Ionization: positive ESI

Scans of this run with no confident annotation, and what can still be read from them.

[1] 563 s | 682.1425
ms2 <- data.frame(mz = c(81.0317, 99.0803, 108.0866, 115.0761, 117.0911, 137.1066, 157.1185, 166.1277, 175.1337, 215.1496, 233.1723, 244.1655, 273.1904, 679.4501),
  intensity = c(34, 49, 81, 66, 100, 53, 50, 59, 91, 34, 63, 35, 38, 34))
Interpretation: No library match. Formula: undetermined. Fragments with one fitting formula: 137.1066 C8H13N2+, 117.0911 C6H13O2+, 99.0803 C6H11O+.

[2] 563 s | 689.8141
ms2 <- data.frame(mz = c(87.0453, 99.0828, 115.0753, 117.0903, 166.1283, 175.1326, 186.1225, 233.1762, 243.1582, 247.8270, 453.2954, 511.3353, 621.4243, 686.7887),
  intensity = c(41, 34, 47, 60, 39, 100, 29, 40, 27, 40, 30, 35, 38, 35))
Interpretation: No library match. Formula: undetermined. Fragments with one fitting formula: 115.0753 C6H11O2+.

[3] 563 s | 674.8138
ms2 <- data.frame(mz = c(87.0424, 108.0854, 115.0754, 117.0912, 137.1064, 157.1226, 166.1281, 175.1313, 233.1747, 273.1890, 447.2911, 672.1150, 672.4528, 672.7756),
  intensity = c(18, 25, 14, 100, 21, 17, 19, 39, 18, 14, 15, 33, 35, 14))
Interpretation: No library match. Formula: undetermined. Fragments with one fitting formula: 157.1226 C9H17O2+, 137.1064 C8H13N2+, 117.0912 C6H13O2+, 115.0754 C6H11O2+.

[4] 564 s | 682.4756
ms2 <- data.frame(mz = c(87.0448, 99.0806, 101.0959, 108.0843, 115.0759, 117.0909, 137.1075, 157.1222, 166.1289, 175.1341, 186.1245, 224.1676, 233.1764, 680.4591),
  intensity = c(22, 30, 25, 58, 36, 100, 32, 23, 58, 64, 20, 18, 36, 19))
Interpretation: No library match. Formula: undetermined. Fragments with one fitting formula: 157.1222 C9H17O2+, 137.1075 C8H13N2+, 117.0909 C6H13O2+, 101.0959 C6H13O+, 99.0806 C6H11O+.

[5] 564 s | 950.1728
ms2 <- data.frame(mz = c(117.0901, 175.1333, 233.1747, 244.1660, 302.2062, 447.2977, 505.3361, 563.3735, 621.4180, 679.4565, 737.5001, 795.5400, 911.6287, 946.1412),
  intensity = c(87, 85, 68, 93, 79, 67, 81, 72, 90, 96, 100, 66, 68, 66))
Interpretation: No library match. Formula: undetermined.

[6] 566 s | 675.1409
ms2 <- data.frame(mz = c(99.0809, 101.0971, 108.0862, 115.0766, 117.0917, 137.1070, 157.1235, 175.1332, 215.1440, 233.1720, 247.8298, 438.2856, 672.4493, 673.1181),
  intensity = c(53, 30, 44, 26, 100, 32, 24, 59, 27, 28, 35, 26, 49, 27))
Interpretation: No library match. Formula: undetermined. Fragments with one fitting formula: 137.1070 C8H13N2+, 99.0809 C6H11O+.

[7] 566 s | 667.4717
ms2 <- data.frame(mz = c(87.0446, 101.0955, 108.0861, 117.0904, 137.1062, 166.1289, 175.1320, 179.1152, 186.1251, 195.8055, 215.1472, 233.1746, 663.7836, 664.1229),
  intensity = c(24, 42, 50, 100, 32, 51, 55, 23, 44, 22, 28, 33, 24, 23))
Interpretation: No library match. Formula: undetermined. Fragments with one fitting formula: 87.0446 C4H7O2+.

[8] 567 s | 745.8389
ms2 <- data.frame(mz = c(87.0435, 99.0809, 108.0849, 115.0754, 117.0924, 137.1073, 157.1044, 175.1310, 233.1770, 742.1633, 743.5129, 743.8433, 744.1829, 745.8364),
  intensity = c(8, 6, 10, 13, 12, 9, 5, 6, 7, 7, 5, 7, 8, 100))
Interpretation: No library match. Formula: undetermined. Fragments with one fitting formula: 137.1073 C8H13N2+, 115.0754 C6H11O2+, 99.0809 C6H11O+, 87.0435 C4H7O2+.

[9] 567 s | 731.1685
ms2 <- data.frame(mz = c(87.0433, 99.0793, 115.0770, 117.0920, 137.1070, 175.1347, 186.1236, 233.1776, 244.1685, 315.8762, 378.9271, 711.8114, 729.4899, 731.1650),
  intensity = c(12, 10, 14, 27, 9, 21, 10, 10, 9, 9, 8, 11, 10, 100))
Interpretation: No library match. Formula: undetermined. Fragments with one fitting formula: 137.1070 C8H13N2+, 87.0433 C4H7O2+.

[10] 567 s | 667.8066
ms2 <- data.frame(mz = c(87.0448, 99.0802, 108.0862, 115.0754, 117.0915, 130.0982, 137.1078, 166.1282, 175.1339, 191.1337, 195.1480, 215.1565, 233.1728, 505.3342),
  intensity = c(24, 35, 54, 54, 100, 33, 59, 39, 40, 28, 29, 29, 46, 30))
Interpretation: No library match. Formula: undetermined. Fragments with one fitting formula: 137.1078 C8H13N2+, 117.0915 C6H13O2+, 115.0754 C6H11O2+, 99.0802 C6H11O+.

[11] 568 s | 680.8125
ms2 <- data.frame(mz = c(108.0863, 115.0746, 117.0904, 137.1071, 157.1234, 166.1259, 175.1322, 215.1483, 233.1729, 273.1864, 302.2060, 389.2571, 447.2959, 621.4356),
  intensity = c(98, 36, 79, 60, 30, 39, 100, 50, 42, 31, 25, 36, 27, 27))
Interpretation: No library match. Formula: undetermined. Fragments with one fitting formula: 137.1071 C8H13N2+.

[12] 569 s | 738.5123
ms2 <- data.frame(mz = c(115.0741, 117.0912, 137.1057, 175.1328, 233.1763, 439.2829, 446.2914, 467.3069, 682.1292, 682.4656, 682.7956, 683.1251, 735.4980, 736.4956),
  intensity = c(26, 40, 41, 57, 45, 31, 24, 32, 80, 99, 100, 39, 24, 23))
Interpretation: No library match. Formula: undetermined. Fragments with one fitting formula: 117.0912 C6H13O2+.

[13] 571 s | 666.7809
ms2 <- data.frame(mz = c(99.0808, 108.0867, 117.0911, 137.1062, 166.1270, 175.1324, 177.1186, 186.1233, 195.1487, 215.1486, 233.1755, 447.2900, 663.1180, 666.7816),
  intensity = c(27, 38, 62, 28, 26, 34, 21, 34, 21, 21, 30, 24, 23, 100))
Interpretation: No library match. Formula: undetermined. Fragments with one fitting formula: 117.0911 C6H13O2+, 99.0808 C6H11O+.

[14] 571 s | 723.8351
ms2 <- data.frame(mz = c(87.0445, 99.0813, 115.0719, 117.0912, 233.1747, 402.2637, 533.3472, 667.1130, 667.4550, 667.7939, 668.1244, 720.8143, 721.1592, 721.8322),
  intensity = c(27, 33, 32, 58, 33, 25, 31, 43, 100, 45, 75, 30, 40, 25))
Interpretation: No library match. Formula: undetermined. Fragments with one fitting formula: 117.0912 C6H13O2+, 87.0445 C4H7O2+.

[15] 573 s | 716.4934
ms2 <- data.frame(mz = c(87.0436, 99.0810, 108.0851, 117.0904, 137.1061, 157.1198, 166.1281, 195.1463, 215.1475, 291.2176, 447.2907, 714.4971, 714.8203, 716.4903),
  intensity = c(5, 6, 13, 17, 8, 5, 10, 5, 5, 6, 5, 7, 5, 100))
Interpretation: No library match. Formula: undetermined. Fragments with one fitting formula: 99.0810 C6H11O+, 87.0436 C4H7O2+.
